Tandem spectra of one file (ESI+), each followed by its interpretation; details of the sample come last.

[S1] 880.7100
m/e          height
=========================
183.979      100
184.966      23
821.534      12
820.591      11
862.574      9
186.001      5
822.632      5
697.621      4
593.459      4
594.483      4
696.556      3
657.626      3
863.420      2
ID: Likely the lipid PC O-44:4 (C52H98NO7P, [M+H]+). A better scan would help confirm this. Retention 1435 s.

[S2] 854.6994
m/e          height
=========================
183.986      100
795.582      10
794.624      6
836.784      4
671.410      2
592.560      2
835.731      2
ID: Best ion formula, uncertain: C50H97NO7P+. A better scan would help confirm this. Retention 1443 s.

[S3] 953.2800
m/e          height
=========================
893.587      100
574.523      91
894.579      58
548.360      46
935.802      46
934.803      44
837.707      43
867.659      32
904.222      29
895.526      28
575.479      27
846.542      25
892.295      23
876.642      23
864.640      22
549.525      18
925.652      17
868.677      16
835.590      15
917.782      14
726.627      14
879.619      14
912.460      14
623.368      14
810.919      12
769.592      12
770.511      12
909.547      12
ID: Reads as siloxane background ion. A better scan would help confirm this. Retention 1445 s.

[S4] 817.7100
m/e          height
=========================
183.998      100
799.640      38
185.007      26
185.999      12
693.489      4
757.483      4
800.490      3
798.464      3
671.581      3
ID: Best ion formula, uncertain: C47H98N2O6P+. A better scan would help confirm this. Retention 1446 s.

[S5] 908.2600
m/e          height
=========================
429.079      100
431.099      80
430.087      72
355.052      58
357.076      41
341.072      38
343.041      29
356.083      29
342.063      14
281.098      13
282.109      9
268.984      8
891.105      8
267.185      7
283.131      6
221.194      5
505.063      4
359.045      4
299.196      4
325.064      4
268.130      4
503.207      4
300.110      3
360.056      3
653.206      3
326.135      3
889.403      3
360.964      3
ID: Reads as siloxane background ion. A better scan would help confirm this. Retention 1447 s.

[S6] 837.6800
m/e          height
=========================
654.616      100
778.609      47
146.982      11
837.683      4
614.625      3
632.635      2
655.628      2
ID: Likely the lipid SM 42:1;O2 (C47H95N2O6P, [M+Na]+). Retention 1449 s.
Fragment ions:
  m/z 146.982 C2H5NaO4P+
  m/z 778.609 C44H86NNaO6P+ loss of C3H9N
  m/z 837.683 C47H95N2NaO6P+ precursor

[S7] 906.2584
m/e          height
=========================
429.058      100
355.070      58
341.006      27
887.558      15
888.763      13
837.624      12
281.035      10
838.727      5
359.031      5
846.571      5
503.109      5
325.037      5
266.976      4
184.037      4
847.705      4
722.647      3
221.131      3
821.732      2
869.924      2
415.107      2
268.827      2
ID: Reads as siloxane background ion. A better scan would help confirm this. Retention 1457 s.

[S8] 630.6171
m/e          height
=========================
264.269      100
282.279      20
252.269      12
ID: A weak lead: Cer 42:2;O2, C42H81NO3, [M+H-H2O]+. Retention 1462 s.
Fragment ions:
  m/z 252.269 C17H34N+
  m/z 264.269 C18H34N+
  m/z 282.279 C18H36NO+

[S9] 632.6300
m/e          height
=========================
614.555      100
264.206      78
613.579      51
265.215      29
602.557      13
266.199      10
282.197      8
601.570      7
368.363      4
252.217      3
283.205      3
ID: Ion formula C42H82NO2+; adduct and structure open. A better scan would help confirm this. Much of the strong signal is not assigned to this ion. Retention 1465 s.

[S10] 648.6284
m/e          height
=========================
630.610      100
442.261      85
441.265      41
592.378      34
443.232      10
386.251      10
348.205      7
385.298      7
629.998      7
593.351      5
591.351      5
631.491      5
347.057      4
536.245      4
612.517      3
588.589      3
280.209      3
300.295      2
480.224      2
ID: Best ion formula, uncertain: C42H82NO3+. Retention 1467 s.

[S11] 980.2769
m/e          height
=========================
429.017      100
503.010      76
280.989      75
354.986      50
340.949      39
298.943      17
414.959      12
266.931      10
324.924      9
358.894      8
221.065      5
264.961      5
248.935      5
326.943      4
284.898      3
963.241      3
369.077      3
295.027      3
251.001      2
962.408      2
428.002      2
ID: Reads as siloxane background ion. A better scan would help confirm this. Retention 1469 s.

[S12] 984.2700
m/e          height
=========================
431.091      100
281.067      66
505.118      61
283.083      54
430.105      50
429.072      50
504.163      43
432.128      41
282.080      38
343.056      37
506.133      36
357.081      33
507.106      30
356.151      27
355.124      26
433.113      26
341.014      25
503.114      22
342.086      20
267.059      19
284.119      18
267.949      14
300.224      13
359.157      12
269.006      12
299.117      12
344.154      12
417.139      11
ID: Reads as siloxane background ion. A better scan would help confirm this. Retention 1471 s.

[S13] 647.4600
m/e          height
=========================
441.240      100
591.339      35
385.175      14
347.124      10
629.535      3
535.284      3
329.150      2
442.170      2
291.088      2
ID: Best ion formula, uncertain: C42H64O3P+. A better scan would help confirm this. Much of the strong signal is not assigned to this ion. Retention 1473 s.

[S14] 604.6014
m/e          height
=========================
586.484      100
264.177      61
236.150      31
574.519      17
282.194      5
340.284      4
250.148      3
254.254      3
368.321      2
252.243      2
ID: Ion formula C40H78NO2+; adduct and structure open. A better scan would help confirm this. Much of the strong signal is not assigned to this ion. Retention 1474 s.

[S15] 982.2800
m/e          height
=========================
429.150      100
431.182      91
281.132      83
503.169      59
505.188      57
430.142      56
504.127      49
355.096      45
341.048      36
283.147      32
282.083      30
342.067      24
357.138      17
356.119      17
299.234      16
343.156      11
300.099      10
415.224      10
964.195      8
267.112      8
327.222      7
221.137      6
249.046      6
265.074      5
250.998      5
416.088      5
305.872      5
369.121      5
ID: Best ion formula, uncertain: C43H52NO25+. Retention 1477 s.
Fragment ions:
  m/z 249.046 C5H13O11+
  m/z 281.132 C22H17+
  m/z 282.083 C9H16NO9+
  m/z 283.147 C22H19+
  m/z 300.099 C17H16O5+•
  m/z 342.067 C10H16NO12+
  m/z 343.156 C23H21NO2+•
  m/z 355.096 C23H15O4+
  m/z 356.119 C12H22NO11+
  m/z 357.138 C13H25O11+
  m/z 416.088 C9H22NO17+
  m/z 429.150 C30H21O3+
  m/z 430.142 C29H20NO3+
  m/z 503.169 C29H27O8+
  m/z 505.188 C32H27NO5+•

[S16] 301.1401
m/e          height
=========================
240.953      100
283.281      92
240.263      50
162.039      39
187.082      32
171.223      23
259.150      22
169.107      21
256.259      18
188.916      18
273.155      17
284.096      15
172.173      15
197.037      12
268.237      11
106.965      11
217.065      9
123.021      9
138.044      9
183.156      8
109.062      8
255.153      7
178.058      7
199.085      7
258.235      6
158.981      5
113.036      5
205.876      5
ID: Ion formula C16H22NaO4+; adduct and structure open. Another ion of the same compound would help confirm this. Much of the strong signal is not assigned to this ion. Retention 1486 s.

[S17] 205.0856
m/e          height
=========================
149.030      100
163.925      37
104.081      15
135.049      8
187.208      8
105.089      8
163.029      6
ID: Best ion formula, uncertain: C12H13O3+. A better scan would help confirm this. Much of the strong signal is not assigned to this ion. Retention 1489 s.

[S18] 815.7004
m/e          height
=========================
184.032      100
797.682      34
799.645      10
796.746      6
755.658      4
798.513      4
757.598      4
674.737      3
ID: Ion formula C47H96N2O6P+; adduct and structure open. A better scan would help confirm this. Retention 1489 s.

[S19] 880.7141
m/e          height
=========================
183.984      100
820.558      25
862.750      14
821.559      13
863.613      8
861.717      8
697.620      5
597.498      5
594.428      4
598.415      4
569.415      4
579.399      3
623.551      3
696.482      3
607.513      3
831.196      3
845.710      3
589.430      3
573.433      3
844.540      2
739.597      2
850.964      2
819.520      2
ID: Best ion formula, uncertain: C52H99NO7P+. Retention 1490 s.

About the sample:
Species: Homo sapiens
Acquired on: LTQ Velos ETD
Preparation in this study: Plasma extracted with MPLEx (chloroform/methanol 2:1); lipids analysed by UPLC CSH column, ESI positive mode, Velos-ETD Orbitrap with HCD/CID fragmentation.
Method: LC-MS/MS lipidomics, positive mode
Clinical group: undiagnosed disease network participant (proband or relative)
Material: blood plasma
Data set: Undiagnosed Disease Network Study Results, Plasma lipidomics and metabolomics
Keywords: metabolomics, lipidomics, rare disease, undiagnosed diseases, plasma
